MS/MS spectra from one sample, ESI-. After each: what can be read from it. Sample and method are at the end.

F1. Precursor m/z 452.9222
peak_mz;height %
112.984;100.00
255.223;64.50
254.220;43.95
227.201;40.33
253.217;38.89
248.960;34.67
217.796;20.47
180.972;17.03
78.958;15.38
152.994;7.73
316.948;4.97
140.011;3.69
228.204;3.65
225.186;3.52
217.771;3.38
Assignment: Reads as inorganic or metal-containing ion. This scan alone may not settle the call. The spectrum may be mixed. tR 8.6 min. Energy setting: 40.

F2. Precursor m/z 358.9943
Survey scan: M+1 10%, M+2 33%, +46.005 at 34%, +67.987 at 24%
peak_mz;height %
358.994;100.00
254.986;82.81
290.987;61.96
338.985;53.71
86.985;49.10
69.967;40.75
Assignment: Reads as inorganic or metal-containing ion. tR 8.6 min. Energy setting: 40.

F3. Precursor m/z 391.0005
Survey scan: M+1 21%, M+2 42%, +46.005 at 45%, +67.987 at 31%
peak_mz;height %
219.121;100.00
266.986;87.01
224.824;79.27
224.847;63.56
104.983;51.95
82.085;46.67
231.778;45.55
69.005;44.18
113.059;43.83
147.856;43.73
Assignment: Reads as inorganic or metal-containing ion. tR 8.6 min. Energy setting: 40.

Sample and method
Organism: Edwardsiella tarda
Mass spectrometer: Agilent 6470A
Run details: treatment: exogenous L-arginine; strain: ATCC 15947; medium: M9 minimal medium; material: Bacterial cells; time: 5 h; sample source: Wild-type
Title: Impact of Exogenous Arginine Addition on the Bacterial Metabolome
